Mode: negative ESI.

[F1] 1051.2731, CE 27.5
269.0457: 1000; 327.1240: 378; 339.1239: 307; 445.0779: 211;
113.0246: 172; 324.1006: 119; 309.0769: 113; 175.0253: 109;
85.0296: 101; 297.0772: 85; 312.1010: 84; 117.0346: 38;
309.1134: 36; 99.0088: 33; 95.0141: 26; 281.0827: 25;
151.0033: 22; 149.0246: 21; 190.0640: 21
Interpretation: Ion formula probably C50H51O25-. (p = 0.60).
Peak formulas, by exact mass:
445.0779 = C21H17O11-
339.1239 = C20H19O5-
327.1240 = C19H19O5-
324.1006 = C19H16O5-•
309.0769 = C18H13O5-
297.0772 = C17H13O5-
269.0457 = C15H9O5-
175.0253 = C6H7O6-
113.0246 = C5H5O3-
85.0296 = C4H5O2-

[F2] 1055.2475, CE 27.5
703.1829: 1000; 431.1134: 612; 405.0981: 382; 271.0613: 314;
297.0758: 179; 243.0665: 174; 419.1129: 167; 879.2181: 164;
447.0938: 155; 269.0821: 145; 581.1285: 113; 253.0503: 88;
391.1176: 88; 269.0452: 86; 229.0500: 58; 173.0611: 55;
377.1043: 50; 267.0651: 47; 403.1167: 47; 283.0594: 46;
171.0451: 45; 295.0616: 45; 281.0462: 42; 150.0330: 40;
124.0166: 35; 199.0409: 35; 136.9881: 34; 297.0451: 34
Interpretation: Ion formula probably C52H47O24-. Likely class: Flavonoids. (p = 0.84).
Peak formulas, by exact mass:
879.2181 = C46H39O18-
703.1829 = C40H31O12-
447.0938 = C21H19O11-
431.1134 = C25H19O7-
419.1129 = C24H19O7-
405.0981 = C23H17O7-
377.1043 = C22H17O6-
295.0616 = C17H11O5-
281.0462 = C16H9O5-
271.0613 = C15H11O5-
269.0821 = C16H13O4-
269.0452 = C15H9O5-
253.0503 = C15H9O4-
243.0665 = C14H11O4-
229.0500 = C13H9O4-
173.0611 = C11H9O2-
171.0451 = C11H7O2-

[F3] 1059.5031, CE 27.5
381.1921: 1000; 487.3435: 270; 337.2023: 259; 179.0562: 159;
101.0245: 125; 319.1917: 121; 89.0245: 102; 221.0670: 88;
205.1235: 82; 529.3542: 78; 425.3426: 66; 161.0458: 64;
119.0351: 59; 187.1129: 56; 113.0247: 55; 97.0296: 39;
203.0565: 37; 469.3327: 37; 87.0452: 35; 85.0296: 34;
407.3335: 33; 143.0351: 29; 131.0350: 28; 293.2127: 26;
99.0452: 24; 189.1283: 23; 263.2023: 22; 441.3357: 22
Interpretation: Low-mass fragments fit 161.0458 C6H9O5-, 119.0351 C4H7O4-, 113.0247 C5H5O3-, 101.0245 C4H5O3-, 89.0245 C3H5O3-.

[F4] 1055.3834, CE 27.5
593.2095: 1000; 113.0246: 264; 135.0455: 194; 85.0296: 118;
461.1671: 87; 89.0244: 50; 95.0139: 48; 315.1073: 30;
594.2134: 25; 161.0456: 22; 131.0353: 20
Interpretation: Low-mass fragments fit 113.0246 C5H5O3-, 85.0296 C4H5O2-.

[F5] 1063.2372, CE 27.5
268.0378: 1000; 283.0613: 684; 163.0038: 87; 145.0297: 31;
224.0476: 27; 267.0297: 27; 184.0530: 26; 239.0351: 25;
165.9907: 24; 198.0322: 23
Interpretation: Ion formula probably C50H47O26-. (p = 0.51).
Peak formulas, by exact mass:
283.0613 = C16H11O5-
268.0378 = C15H8O5-•

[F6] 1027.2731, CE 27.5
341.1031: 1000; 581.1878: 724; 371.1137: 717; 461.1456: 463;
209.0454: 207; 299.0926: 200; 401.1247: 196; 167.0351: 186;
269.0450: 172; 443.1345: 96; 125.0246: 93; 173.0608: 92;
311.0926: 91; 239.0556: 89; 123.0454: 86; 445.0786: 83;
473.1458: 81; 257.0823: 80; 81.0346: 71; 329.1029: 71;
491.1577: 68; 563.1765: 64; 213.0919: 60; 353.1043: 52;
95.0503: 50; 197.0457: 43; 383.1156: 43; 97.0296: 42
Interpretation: Ion formula probably C48H51O25-. (p = 0.60).
Peak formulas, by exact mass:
581.1878 = C27H33O14-
491.1577 = C24H27O11-
473.1458 = C24H25O10-
461.1456 = C23H25O10-
445.0786 = C21H17O11-
443.1345 = C23H23O9-
401.1247 = C21H21O8-
371.1137 = C20H19O7-
353.1043 = C20H17O6-
341.1031 = C19H17O6-
329.1029 = C18H17O6-
311.0926 = C18H15O5-
299.0926 = C17H15O5-
269.0450 = C15H9O5-
257.0823 = C15H13O4-
239.0556 = C11H11O6-
213.0919 = C14H13O2-
209.0454 = C10H9O5-
197.0457 = C9H9O5-
173.0608 = C11H9O2-
167.0351 = C8H7O4-
125.0246 = C6H5O3-
123.0454 = C7H7O2-
97.0296 = C5H5O2-
95.0503 = C6H7O-
81.0346 = C5H5O-

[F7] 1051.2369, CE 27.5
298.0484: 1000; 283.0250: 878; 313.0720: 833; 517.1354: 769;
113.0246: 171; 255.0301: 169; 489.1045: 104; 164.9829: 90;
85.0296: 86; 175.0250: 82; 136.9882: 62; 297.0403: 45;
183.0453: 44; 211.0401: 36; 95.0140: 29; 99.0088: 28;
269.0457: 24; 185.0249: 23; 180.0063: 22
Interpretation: Low-mass fragments fit 113.0246 C5H5O3-, 85.0296 C4H5O2-.

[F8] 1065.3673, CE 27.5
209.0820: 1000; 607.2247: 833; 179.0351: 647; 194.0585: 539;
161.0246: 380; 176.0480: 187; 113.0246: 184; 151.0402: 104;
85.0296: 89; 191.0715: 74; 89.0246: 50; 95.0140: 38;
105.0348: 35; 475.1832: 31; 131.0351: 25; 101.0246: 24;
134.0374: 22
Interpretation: Low-mass fragments fit 113.0246 C5H5O3-, 85.0296 C4H5O2-.

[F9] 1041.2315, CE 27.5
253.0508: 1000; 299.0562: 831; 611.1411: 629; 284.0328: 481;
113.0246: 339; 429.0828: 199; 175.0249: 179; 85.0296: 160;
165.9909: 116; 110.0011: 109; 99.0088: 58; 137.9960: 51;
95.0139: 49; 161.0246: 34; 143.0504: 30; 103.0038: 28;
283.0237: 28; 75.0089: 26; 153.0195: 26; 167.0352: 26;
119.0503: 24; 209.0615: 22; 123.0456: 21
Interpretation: Low-mass fragments fit 113.0246 C5H5O3-, 99.0088 C4H3O3-, 85.0296 C4H5O2-.

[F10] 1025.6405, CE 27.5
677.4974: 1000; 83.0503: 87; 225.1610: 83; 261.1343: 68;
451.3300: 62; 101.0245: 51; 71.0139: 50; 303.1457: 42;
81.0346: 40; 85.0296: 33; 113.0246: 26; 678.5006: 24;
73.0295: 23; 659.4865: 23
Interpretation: Low-mass fragments fit 101.0245 C4H5O3-, 83.0503 C5H7O-.

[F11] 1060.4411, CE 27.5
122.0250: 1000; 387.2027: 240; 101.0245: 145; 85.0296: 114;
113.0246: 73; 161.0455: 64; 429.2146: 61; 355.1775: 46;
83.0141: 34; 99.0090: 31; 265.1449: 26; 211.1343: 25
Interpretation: Low-mass fragments fit 113.0246 C5H5O3-, 101.0245 C4H5O3-, 85.0296 C4H5O2-.

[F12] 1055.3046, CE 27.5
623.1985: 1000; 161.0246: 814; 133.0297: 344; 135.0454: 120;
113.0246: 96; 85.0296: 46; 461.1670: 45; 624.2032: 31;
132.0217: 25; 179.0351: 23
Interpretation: Ion formula probably C50H55O25-. (p = 0.81).
Peak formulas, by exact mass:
623.1985 = C29H35O15-
461.1670 = C20H29O12-
161.0246 = C9H5O3-
135.0454 = C8H7O2-
133.0297 = C8H5O2-
113.0246 = C5H5O3-
85.0296 = C4H5O2-

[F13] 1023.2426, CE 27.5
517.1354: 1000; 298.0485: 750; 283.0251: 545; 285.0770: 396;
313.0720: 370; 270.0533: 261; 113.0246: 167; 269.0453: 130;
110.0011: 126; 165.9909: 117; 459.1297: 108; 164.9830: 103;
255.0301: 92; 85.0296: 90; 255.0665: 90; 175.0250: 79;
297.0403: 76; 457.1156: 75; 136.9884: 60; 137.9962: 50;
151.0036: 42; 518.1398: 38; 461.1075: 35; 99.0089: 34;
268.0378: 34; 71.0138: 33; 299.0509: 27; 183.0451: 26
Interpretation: Low-mass fragments fit 113.0246 C5H5O3-, 85.0296 C4H5O2-.

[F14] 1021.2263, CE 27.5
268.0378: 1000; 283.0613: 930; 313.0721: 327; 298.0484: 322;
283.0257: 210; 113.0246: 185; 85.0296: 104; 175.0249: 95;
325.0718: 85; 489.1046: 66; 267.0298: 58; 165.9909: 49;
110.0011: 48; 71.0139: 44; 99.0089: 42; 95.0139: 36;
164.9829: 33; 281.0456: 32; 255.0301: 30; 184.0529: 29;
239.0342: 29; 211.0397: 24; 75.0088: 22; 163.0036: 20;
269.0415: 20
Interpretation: Low-mass fragments fit 113.0246 C5H5O3-, 85.0296 C4H5O2-.

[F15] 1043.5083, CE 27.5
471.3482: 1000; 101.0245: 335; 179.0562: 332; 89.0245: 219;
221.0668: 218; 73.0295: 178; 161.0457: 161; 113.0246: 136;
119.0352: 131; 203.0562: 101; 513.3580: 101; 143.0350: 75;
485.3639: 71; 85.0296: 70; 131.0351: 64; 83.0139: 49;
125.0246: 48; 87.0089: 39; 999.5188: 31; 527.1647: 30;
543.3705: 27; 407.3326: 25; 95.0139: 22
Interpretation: Likely formula C51H80O22 ([M-H]-, ion C51H79O22-). (p = 0.84).
Peak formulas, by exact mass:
513.3580 = C32H49O5-
485.3639 = C31H49O4-
471.3482 = C30H47O4-
221.0668 = C8H13O7-
203.0562 = C8H11O6-
179.0562 = C6H11O6-
161.0457 = C6H9O5-
143.0350 = C6H7O4-
131.0351 = C5H7O4-
125.0246 = C6H5O3-
119.0352 = C4H7O4-
113.0246 = C5H5O3-
101.0245 = C4H5O3-
89.0245 = C3H5O3-
85.0296 = C4H5O2-
83.0139 = C4H3O2-
73.0295 = C3H5O2-

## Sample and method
Species named by the depositors: Scutellaria barbata
Acquired on: Q Exactive
Dataset: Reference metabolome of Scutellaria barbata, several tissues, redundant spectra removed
